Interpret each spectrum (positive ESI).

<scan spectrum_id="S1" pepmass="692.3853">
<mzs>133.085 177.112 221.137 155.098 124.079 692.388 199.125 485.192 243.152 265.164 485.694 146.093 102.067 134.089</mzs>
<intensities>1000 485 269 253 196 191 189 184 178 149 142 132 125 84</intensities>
<ion>"C6H13O3+" "C8H17O4+" "C10H21O5+" "" "" "C33H58NO14+ (precursor)" "" "" "" "C12H25O6+" "" "" "" ""</ion>
</scan>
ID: Tentative composition C33H58NO14+. A better scan would help confirm this. (p = 0.79). Elutes at 6.4 min.

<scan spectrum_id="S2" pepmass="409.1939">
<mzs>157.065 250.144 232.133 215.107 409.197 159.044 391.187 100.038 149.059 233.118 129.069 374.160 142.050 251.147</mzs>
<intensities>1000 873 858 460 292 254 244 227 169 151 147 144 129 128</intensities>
<ion>"C11H9O+" "C14H20NO3+" "C14H18NO2+" "C14H15O2+" "C20H29N2O7+ (precursor)" "C10H7O2+" "C20H27N2O6+ (H2O lost)" "C4H6NO2+" "C9H9O2+" "" "C10H9+" "C20H24NO6+ (H2O + NH3 lost)" "C6H8NO3+" ""</ion>
</scan>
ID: Ion C20H29N2O7+, likely [M+H]+ of C20H28N2O7; structure open. (p = 0.83). Elutes at 6.0 min.
Candidates, with the chance of each: Bacillcoumacin B, CC(=O)NCC(O)C(O)C(=O)NC(CC(C)C)C1Cc2cccc(O)c2C(=O)O1 as [M+H]+ (0.06); Bacillcoumacin D, CC(C)CC(NC(=O)C(O)C1CCC(=O)O1)C1Cc2cccc(O)c2C(=O)O1 as [M+NH4]+ (0.04); none of these (0.90)

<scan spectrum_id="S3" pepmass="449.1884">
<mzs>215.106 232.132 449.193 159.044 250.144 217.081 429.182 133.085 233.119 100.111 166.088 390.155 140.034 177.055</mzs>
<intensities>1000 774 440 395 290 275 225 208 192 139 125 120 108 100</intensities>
<ion>"C14H15O2+" "C14H18NO2+" "C22H29N2O8+ (precursor)" "C10H7O2+" "C14H20NO3+" "C8H13N2O5+" "" "C6H13O3+" "" "C6H14N+" "" "C20H24NO7+ (C2H5NO lost)" "C6H6NO3+" "C10H9O3+"</ion>
</scan>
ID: Tentative composition C22H29N2O8+. (p = 0.58). Elutes at 6.6 min.
Candidates for C22H28N2O8 [M+H]+, with the chance of each: CC(=O)NC1CC(=O)OC1C(O)C(=O)NC(CC(C)C)C1Cc2cccc(O)c2C(=O)O1 (0.38); none of these (0.62)

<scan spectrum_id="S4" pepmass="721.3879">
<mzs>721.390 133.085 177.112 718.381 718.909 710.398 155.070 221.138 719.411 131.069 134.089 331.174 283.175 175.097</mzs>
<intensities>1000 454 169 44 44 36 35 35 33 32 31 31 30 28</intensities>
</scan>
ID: Formula candidates: C42H57O10+ (score 0.20, explains 73%); C35H61O15+ (score 0.09, explains 78%). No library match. Elutes at 6.0 min.

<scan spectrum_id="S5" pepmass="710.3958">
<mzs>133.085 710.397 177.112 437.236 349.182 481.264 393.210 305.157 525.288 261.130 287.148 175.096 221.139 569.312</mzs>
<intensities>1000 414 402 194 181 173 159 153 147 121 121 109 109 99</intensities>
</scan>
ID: Formula candidates: C33H60NO15+ (score 0.10, explains 97%). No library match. Elutes at 6.0 min.

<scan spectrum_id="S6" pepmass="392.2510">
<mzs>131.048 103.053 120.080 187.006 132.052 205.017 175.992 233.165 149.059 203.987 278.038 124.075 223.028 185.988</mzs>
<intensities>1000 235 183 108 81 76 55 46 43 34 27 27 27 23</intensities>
<ion>"C9H7O+" "C8H7+" "C8H10N+" "" "" "" "" "C14H21N2O+" "C9H9O2+" "" "" "" "" ""</ion>
</scan>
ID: Ion C21H34N3O4+, likely [M+H]+ of C21H33N3O4; structure open. (p = 0.76). Elutes at 6.2 min.

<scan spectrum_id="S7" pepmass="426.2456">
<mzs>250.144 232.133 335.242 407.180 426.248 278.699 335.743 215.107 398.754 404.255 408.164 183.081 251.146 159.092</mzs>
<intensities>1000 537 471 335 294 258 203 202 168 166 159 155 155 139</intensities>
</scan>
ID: Formula candidates: C22H36NO7+ (score 0.14, explains 55%). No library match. Elutes at 6.3 min.

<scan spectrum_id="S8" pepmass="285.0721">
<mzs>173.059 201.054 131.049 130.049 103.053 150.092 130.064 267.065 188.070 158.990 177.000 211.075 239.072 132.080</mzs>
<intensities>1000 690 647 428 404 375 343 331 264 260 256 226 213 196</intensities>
<ion>"C11H9O2+" "C12H9O3+ (C4H4O2 lost)" "C9H7O+" "" "C8H7+" "" "" "C16H11O4+ (H2O lost)" "" "" "" "C14H11O2+ (C2H2O3 lost)" "C15H11O3+ (CH2O2 lost)" ""</ion>
</scan>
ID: Tentative composition C16H13O5+. (p = 0.59). Elutes at 6.3 min.

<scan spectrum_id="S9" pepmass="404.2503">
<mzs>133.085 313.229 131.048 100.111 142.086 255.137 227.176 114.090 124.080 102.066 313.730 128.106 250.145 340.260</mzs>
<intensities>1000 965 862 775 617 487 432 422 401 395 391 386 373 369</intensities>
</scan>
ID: Small ions: 100.111 C6H14N+. Formula candidates: C22H34N3O4+ (score 0.12, explains 83%). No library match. Elutes at 6.2 min.

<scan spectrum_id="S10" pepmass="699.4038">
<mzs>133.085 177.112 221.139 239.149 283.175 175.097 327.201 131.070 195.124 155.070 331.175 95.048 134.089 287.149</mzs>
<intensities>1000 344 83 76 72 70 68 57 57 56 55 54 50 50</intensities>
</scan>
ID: Formula candidates: C40H59O10+ (score 0.31, explains 93%). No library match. Elutes at 6.0 min.

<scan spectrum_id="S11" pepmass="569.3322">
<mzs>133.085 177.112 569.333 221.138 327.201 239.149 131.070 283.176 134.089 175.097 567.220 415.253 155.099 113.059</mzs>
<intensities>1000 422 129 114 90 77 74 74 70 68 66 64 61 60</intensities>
<ion>"" "" "C31H45N4O6+ (precursor)" "" "" "" "C6H11O3+" "" "" "" "" "" "" "C6H9O2+"</ion>
</scan>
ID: Tentative composition C31H45N4O6+. Another ion of the same compound would help confirm this. (p = 0.59). Elutes at 6.3 min.

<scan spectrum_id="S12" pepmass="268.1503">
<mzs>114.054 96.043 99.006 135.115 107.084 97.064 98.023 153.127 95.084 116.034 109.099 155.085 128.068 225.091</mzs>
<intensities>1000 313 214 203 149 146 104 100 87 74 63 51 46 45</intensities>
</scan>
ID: Formula candidates: C14H22NO4+ (score 0.26, explains 84%). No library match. Elutes at 6.5 min.

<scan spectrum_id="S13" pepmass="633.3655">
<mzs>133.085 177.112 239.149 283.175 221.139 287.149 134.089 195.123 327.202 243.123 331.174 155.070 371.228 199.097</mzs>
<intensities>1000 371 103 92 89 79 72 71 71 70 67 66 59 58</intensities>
<ion>"C6H13O3+" "C8H17O4+" "C10H23O6+" "C12H27O7+" "C10H21O5+" "C14H23O6+" "" "C8H19O5+" "C14H31O8+" "C12H19O5+" "C16H27O7+" "C8H11O3+" "C16H35O9+" "C10H15O4+"</ion>
</scan>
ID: Tentative composition C28H57O15+. A better scan would help confirm this. (p = 0.65). Elutes at 5.8 min.
Candidates for C28H56O15 [M+H]+, with the chance of each: COC(=O)CCOCCOCCOCCOCCOCCOCCOCCOCCOCCOCCOCCOCCO (0.27); CC(=O)OCCOCCOCCOCCOCCOCCOCCOCCOCCOCCOCCOCCOCCO (0.07); none of these (0.66)

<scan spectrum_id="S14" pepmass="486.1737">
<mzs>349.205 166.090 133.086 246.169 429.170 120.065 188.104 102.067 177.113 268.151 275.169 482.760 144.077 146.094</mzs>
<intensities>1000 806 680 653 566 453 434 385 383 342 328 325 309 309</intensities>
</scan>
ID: Small ions: 120.065 C4H10NO3+. Formula: undetermined. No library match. Elutes at 6.7 min.

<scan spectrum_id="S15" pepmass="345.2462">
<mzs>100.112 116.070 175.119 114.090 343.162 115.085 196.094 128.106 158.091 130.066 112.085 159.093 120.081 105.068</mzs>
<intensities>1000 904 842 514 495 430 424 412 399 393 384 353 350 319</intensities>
<ion>"C6H14N+" "C5H10NO2+" "C6H15N4O2+" "C6H12NO+" "" "C5H11N2O+" "" "C7H14NO+" "C6H12N3O2+" "C9H8N+" "C5H10N3+" "" "C8H10N+" "C8H9+"</ion>
</scan>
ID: Ion C16H33N4O4+, likely [M+H]+ of C16H32N4O4; structure open. A better scan would help confirm this. (p = 0.92). Elutes at 6.0 min.
Candidates for C16H32N4O4 [M+H]+, with the chance of each: CCCCCCCC(O)CC(=O)NC(CCCNC(=N)N)C(=O)O (in silico) (0.19); none of these (0.81)

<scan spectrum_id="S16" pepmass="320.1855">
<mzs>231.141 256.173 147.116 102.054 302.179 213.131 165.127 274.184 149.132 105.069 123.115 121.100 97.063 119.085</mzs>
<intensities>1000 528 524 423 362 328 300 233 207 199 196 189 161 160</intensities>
<ion>"C12H23O2S+ (C3H7NO2 lost)" "C14H26NOS+ (CH2O2 + H2O lost)" "C11H15+" "C4H8NO2+" "C15H28NO3S+ (H2O lost)" "C12H21OS+" "C11H17O+" "C14H28NO2S+ (CH2O2 lost)" "C11H17+" "C8H9+" "C9H15+" "C9H13+" "C6H9O+" "C9H11+"</ion>
</scan>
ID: Ion C15H30NO4S+, likely [M+H]+ of C15H29NO4S; structure open. (p = 0.81). Elutes at 6.3 min.
Candidates for C15H29NO4S [M+H]+, with the chance of each: NC(CCSCCCCCCCCCCC(=O)O)C(=O)O (in silico) (0.11); NC(CSCCCCCCCCCCCC(=O)O)C(=O)O (in silico) (0.04); none of these (0.85)

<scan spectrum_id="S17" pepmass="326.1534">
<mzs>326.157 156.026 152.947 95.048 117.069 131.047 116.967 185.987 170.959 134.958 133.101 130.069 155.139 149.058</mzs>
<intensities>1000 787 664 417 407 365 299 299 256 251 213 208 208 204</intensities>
<ion>"C14H25NNaO6+ (precursor)" "C4H7NNaO4+" "" "" "C9H9+" "" "" "" "" "" "C10H13+" "" "" ""</ion>
</scan>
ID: Ion C14H25NNaO6+, likely [M+Na]+ of C14H25NO6; structure open. Likely class: Carboxylic acids and derivatives. Another ion of the same compound would help confirm this. (p = 0.84). Elutes at 6.8 min.

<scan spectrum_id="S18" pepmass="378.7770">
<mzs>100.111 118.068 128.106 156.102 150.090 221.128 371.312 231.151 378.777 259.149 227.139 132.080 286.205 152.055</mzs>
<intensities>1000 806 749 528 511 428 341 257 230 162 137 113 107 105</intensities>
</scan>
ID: Small ions: 100.111 C6H14N+. Formula: undetermined. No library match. Elutes at 6.0 min.

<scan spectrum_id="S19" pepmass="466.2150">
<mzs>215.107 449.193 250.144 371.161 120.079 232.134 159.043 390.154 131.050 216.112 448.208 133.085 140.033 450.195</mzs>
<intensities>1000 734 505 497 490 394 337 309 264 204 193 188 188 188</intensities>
<ion>"C14H15O2+" "C22H29N2O8+ (NH3 lost)" "C14H20NO3+" "C20H23N2O5+ (C2H9NO3 lost)" "C8H10N+" "C14H18NO2+" "C10H7O2+" "C20H24NO7+ (C2H8N2O lost)" "C9H7O+" "" "C22H30N3O7+ (H2O lost)" "C6H13O3+" "C6H6NO3+" ""</ion>
</scan>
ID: Ion C22H32N3O8+, likely [M+NH4]+ of C22H28N2O8; structure open. (p = 0.80). Elutes at 6.5 min.
Candidates, with the chance of each: CC(=O)NC1CC(=O)OC1C(O)C(=O)NC(CC(C)C)C1Cc2cccc(O)c2C(=O)O1 as [M+NH4]+ (0.38); CC(=O)NC(CC(N)=O)C(O)C(O)C(=O)NC(CC(C)C)C1Cc2cccc(O)c2C(=O)O1 as [M+H]+ (0.14); none of these (0.48)

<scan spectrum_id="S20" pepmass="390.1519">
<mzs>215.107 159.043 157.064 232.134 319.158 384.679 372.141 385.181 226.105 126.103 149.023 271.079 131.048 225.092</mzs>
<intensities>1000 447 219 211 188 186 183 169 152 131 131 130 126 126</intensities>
<ion>"C14H15O2+" "C10H7O2+" "C11H9O+" "C14H18NO2+" "" "" "C20H22NO6+ (H2O lost)" "" "C11H16NO4+" "" "C8H5O3+" "C12H15O7+" "C9H7O+" "C15H13O2+"</ion>
</scan>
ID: [M+H]+ of C20H23NO7; best candidate, uncertain: AI-77-F, CC(C)CC(NC(=O)C(O)C1C=CC(=O)O1)C1Cc2cccc(O)c2C(=O)O1. (p = 0.65). Elutes at 6.5 min.
Candidates for C20H23NO7 [M+H]+, with the chance of each: AI-77-F, CC(C)CC(NC(=O)C(O)C1C=CC(=O)O1)C1Cc2cccc(O)c2C(=O)O1 (0.65); none of these (0.35)

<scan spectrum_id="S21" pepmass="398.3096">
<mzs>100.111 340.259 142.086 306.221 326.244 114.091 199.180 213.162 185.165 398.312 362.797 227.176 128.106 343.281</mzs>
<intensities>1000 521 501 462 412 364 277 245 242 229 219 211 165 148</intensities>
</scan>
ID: Small ions: 100.111 C6H14N+. Formula: undetermined. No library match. Elutes at 5.9 min.

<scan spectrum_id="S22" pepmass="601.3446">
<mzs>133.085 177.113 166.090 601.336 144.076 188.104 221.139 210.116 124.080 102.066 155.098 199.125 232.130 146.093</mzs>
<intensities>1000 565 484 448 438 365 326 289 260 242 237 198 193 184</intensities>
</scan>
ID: Formula candidates: C31H54O9P+ (score 0.27, explains 92%). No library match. Elutes at 6.7 min.

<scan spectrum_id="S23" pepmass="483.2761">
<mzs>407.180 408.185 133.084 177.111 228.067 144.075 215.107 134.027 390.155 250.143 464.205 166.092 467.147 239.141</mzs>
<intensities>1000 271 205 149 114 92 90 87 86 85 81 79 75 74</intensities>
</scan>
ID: Formula: undetermined. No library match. Elutes at 5.9 min.

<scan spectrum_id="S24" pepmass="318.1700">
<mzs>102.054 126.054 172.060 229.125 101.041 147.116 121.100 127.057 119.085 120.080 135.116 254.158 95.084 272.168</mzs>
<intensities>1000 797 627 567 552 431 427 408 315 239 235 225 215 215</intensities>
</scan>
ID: Formula candidates: C15H28NO4S+ (score 0.70, explains 100%). Top candidate: [M+H]+ of C15H27NO4S. Assuming C15H28NO4S+: fragment formulas: 272.168 C14H26NO2S+, 254.158 C14H24NOS+, 229.125 C12H21O2S+, 172.060 C7H10NO4+, 147.116 C11H15+, 135.116 C10H15+, 127.057 C7H11S+, 126.054 C6H8NO2+, 121.100 C9H13+, 120.080 C8H10N+, 119.085 C9H11+, 102.054 C4H8NO2+, 101.041 C5H9S+, 95.084 C7H11+. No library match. Elutes at 6.1 min.

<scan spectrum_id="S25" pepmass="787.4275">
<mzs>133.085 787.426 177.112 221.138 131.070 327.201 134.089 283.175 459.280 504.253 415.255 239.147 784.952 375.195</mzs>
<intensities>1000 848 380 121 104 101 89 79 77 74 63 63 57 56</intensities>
<ion>"C6H13O3+" "C36H67O18+ (precursor)" "C8H17O4+" "C10H21O5+" "C6H11O3+" "C14H31O8+" "" "C12H27O7+" "C20H43O11+" "" "C18H39O10+" "C10H23O6+" "" ""</ion>
</scan>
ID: Tentative composition C36H67O18+. (p = 0.77). Elutes at 6.2 min.

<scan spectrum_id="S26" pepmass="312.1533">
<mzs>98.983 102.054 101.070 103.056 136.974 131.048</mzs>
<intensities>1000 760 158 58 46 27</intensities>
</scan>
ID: Small ions: 102.054 C4H8NO2+, 101.070 C4H9N2O+. Formula: undetermined. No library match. Elutes at 5.9 min.

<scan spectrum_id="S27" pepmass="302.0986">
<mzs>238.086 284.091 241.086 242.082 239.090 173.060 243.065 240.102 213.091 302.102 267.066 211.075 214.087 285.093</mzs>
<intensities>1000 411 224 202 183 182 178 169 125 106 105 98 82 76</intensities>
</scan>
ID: Likely metal adduct ion. (p = 0.71). Elutes at 5.9 min.

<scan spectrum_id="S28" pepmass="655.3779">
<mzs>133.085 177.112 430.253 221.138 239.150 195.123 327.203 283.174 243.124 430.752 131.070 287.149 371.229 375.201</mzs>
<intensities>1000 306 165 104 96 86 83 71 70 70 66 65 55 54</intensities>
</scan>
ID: Formula candidates: C38H55O9+ (score 0.25, explains 92%). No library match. Elutes at 5.9 min.

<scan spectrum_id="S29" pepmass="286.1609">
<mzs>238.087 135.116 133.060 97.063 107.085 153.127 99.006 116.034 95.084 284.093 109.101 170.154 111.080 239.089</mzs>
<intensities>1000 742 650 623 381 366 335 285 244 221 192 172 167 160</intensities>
<ion>"" "C10H15+" "" "C6H9O+" "C8H11+" "C10H17O+" "C4H3O3+" "C4H6NO3+" "C7H11+" "" "C8H13+" "C10H20NO+" "C7H11O+" ""</ion>
</scan>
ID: Tentative composition C14H24NO5+. Another ion of the same compound would help confirm this. (p = 0.57). Elutes at 6.4 min.

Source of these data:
Sample origin: Photorhabdus or Xenorhabdus
Acquired on: impact
Preparation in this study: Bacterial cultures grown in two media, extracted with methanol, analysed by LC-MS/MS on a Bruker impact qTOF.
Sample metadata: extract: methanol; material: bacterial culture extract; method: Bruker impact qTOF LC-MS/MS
Study: PhotoXeno Thai screen
